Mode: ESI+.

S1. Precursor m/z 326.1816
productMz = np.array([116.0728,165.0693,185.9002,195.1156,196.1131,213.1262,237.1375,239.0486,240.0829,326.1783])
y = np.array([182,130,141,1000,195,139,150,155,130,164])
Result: No annotation. Retention time: 1.7 min.

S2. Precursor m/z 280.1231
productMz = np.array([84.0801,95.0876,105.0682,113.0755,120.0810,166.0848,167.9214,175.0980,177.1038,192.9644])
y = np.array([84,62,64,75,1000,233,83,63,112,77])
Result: Low-mass fragments fit 120.0810 C8H10N+. Possible markers: 120.0810 (phenylalanine immonium). Retention time: 2.1 min.

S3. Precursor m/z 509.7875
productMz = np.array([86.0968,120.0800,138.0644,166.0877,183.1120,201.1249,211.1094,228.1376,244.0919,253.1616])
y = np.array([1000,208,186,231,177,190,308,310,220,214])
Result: Low-mass fragments fit 120.0800 C8H10N+, 86.0968 C5H12N+. Possible markers: 120.0800 (phenylalanine immonium), 86.0968 (leucine or isoleucine immonium). Retention time: 2.7 min.

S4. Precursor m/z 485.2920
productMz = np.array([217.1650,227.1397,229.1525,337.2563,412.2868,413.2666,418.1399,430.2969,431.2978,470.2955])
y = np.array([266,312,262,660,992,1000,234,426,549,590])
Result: Unassigned. Retention time: 4.3 min.

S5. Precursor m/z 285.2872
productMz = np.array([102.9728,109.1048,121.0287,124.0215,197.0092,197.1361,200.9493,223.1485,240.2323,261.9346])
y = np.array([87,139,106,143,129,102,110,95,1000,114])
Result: Unassigned. Retention time: 4.4 min.

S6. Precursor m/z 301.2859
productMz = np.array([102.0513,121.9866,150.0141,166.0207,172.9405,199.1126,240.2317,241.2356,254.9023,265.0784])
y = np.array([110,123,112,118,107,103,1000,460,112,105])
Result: C17H37N2O2+; most likely C17H36N2O2 as [M+H]+. No structure assigned. Some main peaks are unassigned, so the spectrum may be mixed. Retention time: 4.4 min.

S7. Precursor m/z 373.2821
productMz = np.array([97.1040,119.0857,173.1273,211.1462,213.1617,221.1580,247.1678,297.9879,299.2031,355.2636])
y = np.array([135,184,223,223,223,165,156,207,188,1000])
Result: Low-mass fragments fit 119.0857 C9H11+. Retention time: 5.6 min.

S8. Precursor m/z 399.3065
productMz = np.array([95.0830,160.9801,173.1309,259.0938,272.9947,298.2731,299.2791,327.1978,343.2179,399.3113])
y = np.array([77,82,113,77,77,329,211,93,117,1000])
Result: Unknown. Retention time: 6.7 min.

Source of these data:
Source: Lactobacillus gasseri
Mass spectrometer: maXis
Study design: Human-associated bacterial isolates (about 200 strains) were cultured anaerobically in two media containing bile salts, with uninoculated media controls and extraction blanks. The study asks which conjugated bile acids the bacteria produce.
Material: bacterial culture
Time: 72 h anaerobic incubation
Medium: fecal culture medium with bile salts
Strain: Lactobacillus gasseri EX336960VC16
Extract: methanol
Method: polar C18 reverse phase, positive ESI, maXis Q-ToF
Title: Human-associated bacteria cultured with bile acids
